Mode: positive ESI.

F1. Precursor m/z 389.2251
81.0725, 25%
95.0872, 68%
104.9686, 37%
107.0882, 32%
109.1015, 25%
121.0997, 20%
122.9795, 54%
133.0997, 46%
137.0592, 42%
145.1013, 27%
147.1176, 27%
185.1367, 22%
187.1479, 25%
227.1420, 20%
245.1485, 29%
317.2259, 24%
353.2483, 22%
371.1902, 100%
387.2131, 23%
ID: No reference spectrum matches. No formula scored well. Losses from the precursor: HCl to 353.2483. Low-mass fragments fit 147.1176 C11H15+, 145.1013 C11H13+, 109.1015 C8H13+. It comes off at 5.5 min.

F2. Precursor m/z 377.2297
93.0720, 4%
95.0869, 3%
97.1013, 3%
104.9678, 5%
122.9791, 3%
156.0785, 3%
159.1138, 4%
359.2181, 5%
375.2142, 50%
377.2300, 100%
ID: C20H34NaO5+; most likely C20H34O5 as [M+Na]+. No structure assigned. It comes off at 5.5 min.

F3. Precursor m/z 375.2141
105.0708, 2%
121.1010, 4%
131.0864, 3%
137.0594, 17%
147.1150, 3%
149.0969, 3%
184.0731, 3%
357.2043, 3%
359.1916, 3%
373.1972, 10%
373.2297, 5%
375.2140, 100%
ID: C20H32NaO5+; most likely C20H32O5 as [M+Na]+. No structure assigned. This scan alone may not settle the call. It comes off at 5.5 min.
Fragment ions: 375.2140 C20H32NaO5+ precursor; 357.2043 C20H30NaO4+ loss of H2O; 184.0731 C9H12O4+•; 149.0969 C10H13O+; 137.0594 C8H9O2+; 131.0864 C10H11+; 121.1010 C9H13+; 105.0708 C8H9+
Chance of each structure for C20H32O5 [M+Na]+: 27% PGI2, CCCCCC(O)C=CC1C(O)CC2OC(=CCCCC(=O)O)CC21; 3% CCCCCC(O)C=CC1C(O)CC2OCC(=CCCCC(=O)O)C21; 70% not listed

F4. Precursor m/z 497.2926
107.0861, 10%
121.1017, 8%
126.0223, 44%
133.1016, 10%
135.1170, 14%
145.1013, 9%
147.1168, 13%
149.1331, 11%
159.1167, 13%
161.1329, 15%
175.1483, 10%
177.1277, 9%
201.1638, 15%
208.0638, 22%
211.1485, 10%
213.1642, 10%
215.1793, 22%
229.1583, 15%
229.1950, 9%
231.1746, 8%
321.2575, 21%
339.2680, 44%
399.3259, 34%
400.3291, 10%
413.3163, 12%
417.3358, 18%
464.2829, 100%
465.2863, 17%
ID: The ion is C27H45O6S+. Class: Steroids and steroid derivatives. This scan alone may not settle the call. It comes off at 5.5 min.
Fragment ions: 417.3358 C27H45O3+ loss of SO3; 399.3259 C27H43O2+ loss of H2O4S; 339.2680 C24H35O+; 321.2575 C24H33+; 231.1746 C16H23O+; 229.1950 C17H25+; 229.1583 C16H21O+; 215.1793 C16H23+; 213.1642 C16H21+; 211.1485 C16H19+; 201.1638 C15H21+; 177.1277 C12H17O+; 175.1483 C13H19+; 161.1329 C12H17+; 159.1167 C12H15+; 149.1331 C11H17+; 147.1168 C11H15+; 145.1013 C11H13+; 135.1170 C10H15+; 133.1016 C10H13+; 121.1017 C9H13+; 107.0861 C8H11+

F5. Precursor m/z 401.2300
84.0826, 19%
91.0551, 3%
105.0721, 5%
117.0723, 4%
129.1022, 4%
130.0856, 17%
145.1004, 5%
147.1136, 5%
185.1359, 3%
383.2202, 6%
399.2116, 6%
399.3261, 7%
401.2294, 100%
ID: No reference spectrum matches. No formula scored well. Losses from the precursor: H2O to 383.2202. Low-mass fragments fit 147.1136 C6H15N2O2+, 129.1022 C6H13N2O+. It comes off at 5.5 min.

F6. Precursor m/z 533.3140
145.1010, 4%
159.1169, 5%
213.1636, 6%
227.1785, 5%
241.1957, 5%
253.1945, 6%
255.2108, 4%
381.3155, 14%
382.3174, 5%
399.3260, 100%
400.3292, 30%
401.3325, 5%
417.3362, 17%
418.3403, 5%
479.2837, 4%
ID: The ion is C27H49O8S+. It comes off at 5.6 min.

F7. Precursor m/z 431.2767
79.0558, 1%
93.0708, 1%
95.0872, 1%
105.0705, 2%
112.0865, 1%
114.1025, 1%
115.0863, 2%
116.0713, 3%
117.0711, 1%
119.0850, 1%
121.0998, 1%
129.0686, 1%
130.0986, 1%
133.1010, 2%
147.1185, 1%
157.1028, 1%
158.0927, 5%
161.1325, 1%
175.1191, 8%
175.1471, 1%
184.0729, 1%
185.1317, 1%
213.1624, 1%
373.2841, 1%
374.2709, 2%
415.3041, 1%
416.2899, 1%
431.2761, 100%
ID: The ion is C24H40NaO5+. This scan alone may not settle the call. It comes off at 5.7 min.

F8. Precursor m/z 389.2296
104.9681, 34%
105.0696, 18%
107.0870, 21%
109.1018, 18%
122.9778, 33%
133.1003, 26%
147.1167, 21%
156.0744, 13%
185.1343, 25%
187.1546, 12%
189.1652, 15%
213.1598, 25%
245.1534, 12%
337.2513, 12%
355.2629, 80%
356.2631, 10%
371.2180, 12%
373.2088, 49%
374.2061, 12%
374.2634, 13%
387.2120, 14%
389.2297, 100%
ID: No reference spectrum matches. No formula scored well. Low-mass fragments fit 147.1167 C11H15+, 109.1018 C8H13+, 105.0696 C8H9+. It comes off at 5.7 min.

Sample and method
Organism or sample type: Kyphosus hawaiiensis
MS platform: maXis
Preparation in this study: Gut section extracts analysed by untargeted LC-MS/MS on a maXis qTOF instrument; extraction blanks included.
This injection: material: gut (foregut or midgut); treatment: wild diet; setting: wild-caught
Study: Kyphosid gut samples from Kona monodiet trials Feb 2020
Tags: fish, seaweed, digestion, metabolomics
